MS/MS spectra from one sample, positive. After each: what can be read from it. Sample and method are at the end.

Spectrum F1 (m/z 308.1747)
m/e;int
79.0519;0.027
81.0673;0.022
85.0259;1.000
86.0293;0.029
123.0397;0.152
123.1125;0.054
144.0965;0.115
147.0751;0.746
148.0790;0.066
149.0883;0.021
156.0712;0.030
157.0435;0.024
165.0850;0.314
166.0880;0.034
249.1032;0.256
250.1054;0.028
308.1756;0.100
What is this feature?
Mass differences fit C3H9N to 249.1032. Low-mass fragments fit 147.0751 C5H11N2O3+. Retention time: 3.9 min.

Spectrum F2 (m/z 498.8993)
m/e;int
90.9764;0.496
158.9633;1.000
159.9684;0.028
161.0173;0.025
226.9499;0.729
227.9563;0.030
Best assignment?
Probably not a sample metabolite as such: salt cluster ion, C7H3O10F6Na6+. (p = 0.96). Retention time: 10.8 min.

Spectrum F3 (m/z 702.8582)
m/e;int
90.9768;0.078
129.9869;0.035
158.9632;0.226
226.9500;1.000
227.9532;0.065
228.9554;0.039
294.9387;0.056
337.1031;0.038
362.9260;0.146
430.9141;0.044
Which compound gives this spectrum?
Probably not a sample metabolite as such: salt cluster ion, C7H14O21P2Na9+. (p = 0.82). Retention time: 10.5 min.

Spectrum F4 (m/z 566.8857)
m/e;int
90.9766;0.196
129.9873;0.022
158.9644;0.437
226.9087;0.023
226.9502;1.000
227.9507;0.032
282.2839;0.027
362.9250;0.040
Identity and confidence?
Reads as inorganic or metal-containing ion. (p = 0.80). Retention time: 10.4 min.

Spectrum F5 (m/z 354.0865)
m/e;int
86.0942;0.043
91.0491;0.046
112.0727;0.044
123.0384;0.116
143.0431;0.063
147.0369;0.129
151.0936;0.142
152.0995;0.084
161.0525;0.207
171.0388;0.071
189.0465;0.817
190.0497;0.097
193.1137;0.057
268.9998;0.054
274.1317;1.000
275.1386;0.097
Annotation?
Mass differences fit SO3 to 274.1317. Retention time: 4.1 min.

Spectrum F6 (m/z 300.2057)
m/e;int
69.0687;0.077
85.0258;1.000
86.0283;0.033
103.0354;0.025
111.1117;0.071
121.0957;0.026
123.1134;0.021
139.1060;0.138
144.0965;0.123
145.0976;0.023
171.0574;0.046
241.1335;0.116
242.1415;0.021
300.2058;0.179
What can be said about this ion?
Candidate ion formulas, none certain: C18H26N3O+ (score 0.10, explains 45%). Mass differences fit C3H9N to 241.1335. Low-mass fragments fit 69.0687 C5H9+. Retention time: 4.0 min.

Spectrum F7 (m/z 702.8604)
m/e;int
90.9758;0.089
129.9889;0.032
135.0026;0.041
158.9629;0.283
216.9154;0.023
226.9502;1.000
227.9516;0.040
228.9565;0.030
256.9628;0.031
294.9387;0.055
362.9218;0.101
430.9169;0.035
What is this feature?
Probably not a sample metabolite as such: salt cluster ion, C7H14O21P2Na9+. (p = 0.82). Retention time: 10.5 min.

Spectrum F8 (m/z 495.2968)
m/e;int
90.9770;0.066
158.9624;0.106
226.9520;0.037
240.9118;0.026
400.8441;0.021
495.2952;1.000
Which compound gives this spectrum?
Composition C29H45NaO3P+; not identified further. Another ion of the same compound would help confirm this. Retention time: 9.3 min.

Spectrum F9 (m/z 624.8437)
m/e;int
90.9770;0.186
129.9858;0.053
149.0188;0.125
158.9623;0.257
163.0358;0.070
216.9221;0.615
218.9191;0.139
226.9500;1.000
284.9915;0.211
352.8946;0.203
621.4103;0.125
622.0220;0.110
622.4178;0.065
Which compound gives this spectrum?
Reads as inorganic or metal-containing ion. (p = 0.80). Retention time: 11.0 min.

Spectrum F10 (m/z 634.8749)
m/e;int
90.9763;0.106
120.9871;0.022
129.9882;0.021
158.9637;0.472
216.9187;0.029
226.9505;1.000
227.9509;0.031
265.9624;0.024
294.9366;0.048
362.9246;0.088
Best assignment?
Reads as inorganic or metal-containing ion. (p = 0.80). Retention time: 10.6 min.

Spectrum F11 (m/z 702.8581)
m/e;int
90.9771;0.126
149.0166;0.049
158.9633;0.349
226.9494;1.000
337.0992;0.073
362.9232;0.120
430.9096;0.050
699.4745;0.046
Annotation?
Probably not a sample metabolite as such: salt cluster ion, C7H14O21P2Na9+. A better scan would help confirm this. (p = 0.80). Retention time: 9.9 min.

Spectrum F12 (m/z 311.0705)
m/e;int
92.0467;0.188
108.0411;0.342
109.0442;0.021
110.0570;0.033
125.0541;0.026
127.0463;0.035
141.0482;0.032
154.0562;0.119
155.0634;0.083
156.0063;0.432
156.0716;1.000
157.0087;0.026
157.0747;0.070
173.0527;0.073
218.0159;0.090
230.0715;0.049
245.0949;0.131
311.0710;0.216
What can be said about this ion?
Candidate ion formulas, none certain: C13H15N2O5S+ (score 0.32, explains 97%). Retention time: 3.8 min.

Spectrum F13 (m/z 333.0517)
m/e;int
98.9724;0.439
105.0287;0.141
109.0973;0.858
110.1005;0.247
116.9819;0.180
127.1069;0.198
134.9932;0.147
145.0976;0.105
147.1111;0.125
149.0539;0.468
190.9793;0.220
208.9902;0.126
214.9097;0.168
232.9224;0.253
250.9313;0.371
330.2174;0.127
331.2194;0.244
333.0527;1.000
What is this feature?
Not annotated. Retention time: 3.8 min.

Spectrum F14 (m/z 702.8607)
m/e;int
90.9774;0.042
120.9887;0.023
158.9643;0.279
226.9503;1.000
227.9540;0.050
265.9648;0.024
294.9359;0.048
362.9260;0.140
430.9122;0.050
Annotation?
Probably not a sample metabolite as such: salt cluster ion, C7H14O21P2Na9+. (p = 0.82). Retention time: 11.0 min.

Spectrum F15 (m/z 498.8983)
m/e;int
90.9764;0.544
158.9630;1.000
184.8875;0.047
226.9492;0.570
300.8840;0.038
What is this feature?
Reads as inorganic or metal-containing ion. (p = 0.80). Retention time: 10.2 min.

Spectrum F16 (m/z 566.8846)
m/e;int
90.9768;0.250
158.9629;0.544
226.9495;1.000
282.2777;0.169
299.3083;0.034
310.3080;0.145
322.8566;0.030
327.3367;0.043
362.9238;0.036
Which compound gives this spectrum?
Reads as inorganic or metal-containing ion. (p = 0.80). Retention time: 9.8 min.

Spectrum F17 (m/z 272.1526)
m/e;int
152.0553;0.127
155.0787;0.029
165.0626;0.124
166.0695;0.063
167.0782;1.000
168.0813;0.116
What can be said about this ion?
Candidate ion formulas, none certain: C13H22NO5+ (score 0.22, explains 85%). Retention time: 4.2 min.

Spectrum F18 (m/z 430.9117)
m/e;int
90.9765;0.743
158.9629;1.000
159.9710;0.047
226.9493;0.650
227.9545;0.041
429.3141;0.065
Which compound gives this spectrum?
Reads as inorganic or metal-containing ion. (p = 0.80). Retention time: 10.4 min.

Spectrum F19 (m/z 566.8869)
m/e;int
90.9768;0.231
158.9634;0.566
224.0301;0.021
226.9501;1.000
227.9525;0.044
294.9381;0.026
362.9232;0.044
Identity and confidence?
Reads as inorganic or metal-containing ion. (p = 0.80). Retention time: 11.0 min.

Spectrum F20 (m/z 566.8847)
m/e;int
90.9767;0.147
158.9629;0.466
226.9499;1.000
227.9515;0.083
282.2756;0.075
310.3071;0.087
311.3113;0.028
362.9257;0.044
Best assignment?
Reads as inorganic or metal-containing ion. (p = 0.80). Retention time: 9.9 min.

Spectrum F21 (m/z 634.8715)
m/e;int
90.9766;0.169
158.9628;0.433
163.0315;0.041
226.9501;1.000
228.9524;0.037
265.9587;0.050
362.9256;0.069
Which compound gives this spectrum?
Reads as inorganic or metal-containing ion. (p = 0.80). Retention time: 10.1 min.

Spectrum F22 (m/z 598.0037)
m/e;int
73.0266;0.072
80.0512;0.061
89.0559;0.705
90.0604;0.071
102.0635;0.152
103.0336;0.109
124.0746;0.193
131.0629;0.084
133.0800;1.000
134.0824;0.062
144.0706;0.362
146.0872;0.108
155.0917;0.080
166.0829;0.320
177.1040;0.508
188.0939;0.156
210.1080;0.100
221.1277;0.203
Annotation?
Low-mass fragments fit 80.0512 C5H6N+, 73.0266 C3H5O2+. Retention time: 4.4 min.

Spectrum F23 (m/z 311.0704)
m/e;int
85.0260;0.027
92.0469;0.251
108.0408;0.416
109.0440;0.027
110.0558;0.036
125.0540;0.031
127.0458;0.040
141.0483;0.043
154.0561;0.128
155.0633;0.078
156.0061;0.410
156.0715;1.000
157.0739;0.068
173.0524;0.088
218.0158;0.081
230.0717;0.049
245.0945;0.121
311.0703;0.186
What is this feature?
Candidate ion formulas, none certain: C13H15N2O5S+ (score 0.42, explains 90%). Retention time: 3.8 min.

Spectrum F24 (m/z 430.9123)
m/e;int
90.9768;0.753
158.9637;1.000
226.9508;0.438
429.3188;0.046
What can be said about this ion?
Reads as inorganic or metal-containing ion. (p = 0.80). Retention time: 10.9 min.

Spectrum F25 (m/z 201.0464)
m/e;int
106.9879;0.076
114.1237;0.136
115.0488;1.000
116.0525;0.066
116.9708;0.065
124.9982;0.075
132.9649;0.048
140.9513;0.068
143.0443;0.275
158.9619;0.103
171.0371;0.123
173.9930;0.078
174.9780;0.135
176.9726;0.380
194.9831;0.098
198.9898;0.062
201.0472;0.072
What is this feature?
Mass differences fit CH2O to 171.0371. Low-mass fragments fit 115.0488 C4H7N2O2+. Retention time: 4.1 min.

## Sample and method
Organism or sample type: Homo sapiens
Acquired on: impact
Study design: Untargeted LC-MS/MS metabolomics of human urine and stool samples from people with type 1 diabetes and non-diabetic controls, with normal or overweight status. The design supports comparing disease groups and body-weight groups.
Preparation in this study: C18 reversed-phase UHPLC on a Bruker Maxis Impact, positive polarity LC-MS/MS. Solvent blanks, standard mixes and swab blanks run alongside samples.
Material: Urine
Clinical group: type 1 diabetes
Method: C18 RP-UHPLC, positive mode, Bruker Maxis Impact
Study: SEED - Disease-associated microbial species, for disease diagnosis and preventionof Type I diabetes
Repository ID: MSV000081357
